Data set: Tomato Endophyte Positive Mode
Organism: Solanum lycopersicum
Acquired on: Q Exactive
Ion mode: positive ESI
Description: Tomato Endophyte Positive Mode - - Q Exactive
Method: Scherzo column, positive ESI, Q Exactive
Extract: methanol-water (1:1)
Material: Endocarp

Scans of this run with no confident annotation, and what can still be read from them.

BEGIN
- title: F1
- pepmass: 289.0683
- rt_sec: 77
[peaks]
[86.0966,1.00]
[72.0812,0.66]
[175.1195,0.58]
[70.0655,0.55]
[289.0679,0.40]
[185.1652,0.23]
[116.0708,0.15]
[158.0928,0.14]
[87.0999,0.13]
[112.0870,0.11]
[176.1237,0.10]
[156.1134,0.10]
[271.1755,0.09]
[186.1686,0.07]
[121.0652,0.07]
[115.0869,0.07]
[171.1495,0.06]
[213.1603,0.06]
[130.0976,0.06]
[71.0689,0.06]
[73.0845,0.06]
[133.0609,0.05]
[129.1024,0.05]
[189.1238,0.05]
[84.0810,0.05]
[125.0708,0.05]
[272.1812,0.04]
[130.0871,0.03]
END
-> Low-mass fragments fit 158.0928 C6H12N3O2+, 156.1134 C7H14N3O+, 121.0652 C8H9O+, 116.0708 C5H10NO2+, 112.0870 C5H10N3+, 86.0966 C5H12N+, 72.0812 C4H10N+, 70.0655 C4H8N+. Possible markers: 86.0966 (leucine or isoleucine immonium), 70.0655 (proline immonium).

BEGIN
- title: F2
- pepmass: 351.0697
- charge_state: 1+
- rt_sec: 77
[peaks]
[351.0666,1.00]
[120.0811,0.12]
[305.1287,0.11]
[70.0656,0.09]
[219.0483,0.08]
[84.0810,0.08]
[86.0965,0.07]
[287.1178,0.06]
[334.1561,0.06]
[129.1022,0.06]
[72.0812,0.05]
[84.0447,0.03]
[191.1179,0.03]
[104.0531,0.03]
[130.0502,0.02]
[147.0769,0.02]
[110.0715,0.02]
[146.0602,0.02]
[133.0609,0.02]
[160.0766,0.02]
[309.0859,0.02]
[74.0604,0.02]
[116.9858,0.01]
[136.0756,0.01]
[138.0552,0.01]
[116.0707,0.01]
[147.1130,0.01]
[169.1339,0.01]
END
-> Low-mass fragments fit 147.0769 C5H11N2O3+, 130.0502 C5H8NO3+, 120.0811 C8H10N+, 86.0965 C5H12N+, 84.0810 C5H10N+, 84.0447 C4H6NO+, 72.0812 C4H10N+, 70.0656 C4H8N+. Possible markers: 120.0811 (phenylalanine immonium), 86.0965 (leucine or isoleucine immonium), 84.0810 (lysine or pipecolate immonium).

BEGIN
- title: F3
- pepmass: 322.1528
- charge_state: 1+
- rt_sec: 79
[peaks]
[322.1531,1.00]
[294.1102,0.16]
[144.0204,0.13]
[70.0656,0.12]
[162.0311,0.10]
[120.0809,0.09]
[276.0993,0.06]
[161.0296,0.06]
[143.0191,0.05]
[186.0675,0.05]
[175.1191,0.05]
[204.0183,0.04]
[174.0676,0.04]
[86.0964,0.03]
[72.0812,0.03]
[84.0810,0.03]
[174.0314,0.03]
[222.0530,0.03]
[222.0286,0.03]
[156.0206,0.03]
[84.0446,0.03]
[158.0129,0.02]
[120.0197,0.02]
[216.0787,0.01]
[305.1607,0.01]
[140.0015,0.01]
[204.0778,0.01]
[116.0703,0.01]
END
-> Low-mass fragments fit 120.0809 C8H10N+, 116.0703 C5H10NO2+, 86.0964 C5H12N+, 84.0810 C5H10N+, 84.0446 C4H6NO+, 72.0812 C4H10N+, 70.0656 C4H8N+. Possible markers: 120.0809 (phenylalanine immonium), 86.0964 (leucine or isoleucine immonium), 84.0810 (lysine or pipecolate immonium).
